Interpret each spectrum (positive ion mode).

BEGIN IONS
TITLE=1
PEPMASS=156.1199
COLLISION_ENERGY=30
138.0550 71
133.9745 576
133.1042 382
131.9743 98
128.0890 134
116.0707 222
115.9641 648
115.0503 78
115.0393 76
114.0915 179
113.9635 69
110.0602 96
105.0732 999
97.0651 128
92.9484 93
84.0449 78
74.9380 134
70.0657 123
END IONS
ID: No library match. No formula scored well. The spectrum may be mixed. It comes off at 694 s.

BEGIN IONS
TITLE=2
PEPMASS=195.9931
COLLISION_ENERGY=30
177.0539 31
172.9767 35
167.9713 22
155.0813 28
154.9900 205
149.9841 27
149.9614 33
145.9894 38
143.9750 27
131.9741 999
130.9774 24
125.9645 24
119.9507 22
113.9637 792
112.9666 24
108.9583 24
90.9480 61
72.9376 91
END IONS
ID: Likely inorganic or metal-containing ion. The spectrum may be mixed. It comes off at 695 s.

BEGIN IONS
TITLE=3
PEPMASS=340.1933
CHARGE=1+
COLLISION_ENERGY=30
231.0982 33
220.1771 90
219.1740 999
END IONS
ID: Best ion formula, uncertain: C18H30NO3S+. It comes off at 695 s.

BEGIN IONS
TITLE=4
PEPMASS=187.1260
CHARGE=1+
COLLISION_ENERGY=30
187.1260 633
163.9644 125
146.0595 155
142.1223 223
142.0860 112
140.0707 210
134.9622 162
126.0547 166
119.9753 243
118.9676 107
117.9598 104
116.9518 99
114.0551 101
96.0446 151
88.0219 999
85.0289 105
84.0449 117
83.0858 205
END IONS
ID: Best ion formula, uncertain: C9H19N2S+. The call may need more than this one scan. The spectrum may be mixed. It comes off at 695 s.

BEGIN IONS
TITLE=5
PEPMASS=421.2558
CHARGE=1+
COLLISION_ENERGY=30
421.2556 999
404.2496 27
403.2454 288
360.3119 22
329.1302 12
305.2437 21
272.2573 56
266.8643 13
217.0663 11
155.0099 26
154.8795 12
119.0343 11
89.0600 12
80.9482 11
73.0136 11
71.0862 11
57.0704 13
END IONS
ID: Likely formula C22H38O6 ([M+Na]+, ion C22H38NaO6+). It comes off at 696 s.

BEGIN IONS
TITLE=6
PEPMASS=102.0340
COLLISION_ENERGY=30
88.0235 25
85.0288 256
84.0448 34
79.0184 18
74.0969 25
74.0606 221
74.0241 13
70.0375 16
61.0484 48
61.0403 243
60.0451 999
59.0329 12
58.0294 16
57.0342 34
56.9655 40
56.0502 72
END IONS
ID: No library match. No formula scored well. The spectrum may be mixed. It comes off at 696 s.

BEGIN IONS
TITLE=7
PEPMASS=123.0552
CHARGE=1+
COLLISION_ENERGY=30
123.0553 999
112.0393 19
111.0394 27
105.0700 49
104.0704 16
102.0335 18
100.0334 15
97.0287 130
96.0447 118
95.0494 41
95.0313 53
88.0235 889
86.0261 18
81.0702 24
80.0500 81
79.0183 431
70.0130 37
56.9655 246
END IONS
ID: Likely formula C6H6N2O ([M+H]+, ion C6H7N2O+). It comes off at 697 s.

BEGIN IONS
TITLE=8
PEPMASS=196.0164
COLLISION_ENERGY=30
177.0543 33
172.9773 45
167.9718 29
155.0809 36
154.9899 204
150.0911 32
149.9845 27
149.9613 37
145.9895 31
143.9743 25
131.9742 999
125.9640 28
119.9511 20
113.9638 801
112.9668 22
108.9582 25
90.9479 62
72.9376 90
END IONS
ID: Likely inorganic or metal-containing ion. It comes off at 697 s.

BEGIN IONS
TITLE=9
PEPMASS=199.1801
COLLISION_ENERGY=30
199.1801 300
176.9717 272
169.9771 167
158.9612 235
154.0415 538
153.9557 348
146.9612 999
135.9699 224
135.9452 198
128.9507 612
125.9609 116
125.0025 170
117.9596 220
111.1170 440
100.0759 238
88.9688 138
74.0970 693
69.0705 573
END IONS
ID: Assigned ions: 111.1170 C8H15+, 74.0970 C4H12N+, 69.0705 C5H9+. Likely formula C11H22N2O ([M+H]+, ion C11H23N2O+). Some main peaks are unassigned, so the spectrum may be mixed. The spectrum may be mixed. It comes off at 697 s.

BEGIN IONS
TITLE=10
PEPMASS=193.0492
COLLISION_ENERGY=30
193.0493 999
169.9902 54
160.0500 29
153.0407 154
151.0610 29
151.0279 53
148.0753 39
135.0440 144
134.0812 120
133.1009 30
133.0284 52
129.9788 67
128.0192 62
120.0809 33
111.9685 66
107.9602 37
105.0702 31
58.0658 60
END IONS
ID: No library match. No formula scored well. Neutral losses: C2H4O2 to 133.0284. By mass alone: 105.0702 C8H9+. It comes off at 697 s.

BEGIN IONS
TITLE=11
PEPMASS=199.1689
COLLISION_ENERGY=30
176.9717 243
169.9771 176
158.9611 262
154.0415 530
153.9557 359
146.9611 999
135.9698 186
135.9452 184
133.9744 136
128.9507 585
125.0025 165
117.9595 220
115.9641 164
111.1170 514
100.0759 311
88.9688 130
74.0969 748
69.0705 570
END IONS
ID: Ion formula C12H23O2+; adduct and structure open. Some main peaks are unassigned, so the spectrum may be mixed. The spectrum may be mixed. It comes off at 697 s.

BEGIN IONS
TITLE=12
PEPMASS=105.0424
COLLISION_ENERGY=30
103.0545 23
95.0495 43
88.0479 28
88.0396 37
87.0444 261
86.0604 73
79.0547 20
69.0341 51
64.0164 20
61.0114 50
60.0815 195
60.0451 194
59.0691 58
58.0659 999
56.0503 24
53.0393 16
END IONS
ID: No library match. No formula scored well. It comes off at 697 s.

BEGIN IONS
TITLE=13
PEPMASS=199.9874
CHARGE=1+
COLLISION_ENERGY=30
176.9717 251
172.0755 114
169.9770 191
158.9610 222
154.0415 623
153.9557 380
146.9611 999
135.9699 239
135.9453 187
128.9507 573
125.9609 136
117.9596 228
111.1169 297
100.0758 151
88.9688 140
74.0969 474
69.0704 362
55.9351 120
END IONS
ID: Likely iron adduct ion: FeC5H8N2O3+. It comes off at 698 s.

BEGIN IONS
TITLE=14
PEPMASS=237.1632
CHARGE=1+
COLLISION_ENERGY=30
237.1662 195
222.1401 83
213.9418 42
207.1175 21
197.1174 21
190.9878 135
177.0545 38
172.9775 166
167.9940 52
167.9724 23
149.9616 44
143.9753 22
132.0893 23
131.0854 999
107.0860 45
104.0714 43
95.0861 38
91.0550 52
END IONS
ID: Best ion formula, uncertain: C18H21+. The call may need more than this one scan. It comes off at 698 s.

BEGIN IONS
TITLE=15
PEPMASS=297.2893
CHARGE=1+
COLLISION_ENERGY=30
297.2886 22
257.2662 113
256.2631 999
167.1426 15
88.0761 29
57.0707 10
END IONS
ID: Best ion formula, uncertain: C18H37N2O+. It comes off at 699 s.

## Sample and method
Species: Mus musculus
Instrument: Thermo Q Exactive Orbitrap
Sample: strain: C57BL/6; time: day 21 after surgery; treatment: unilateral ischemia-reperfusion (UIR); material: kidney; method: positive mode; chromatography: Reversed phase; ACQUITY UPLC® HSS T3 column
Dataset: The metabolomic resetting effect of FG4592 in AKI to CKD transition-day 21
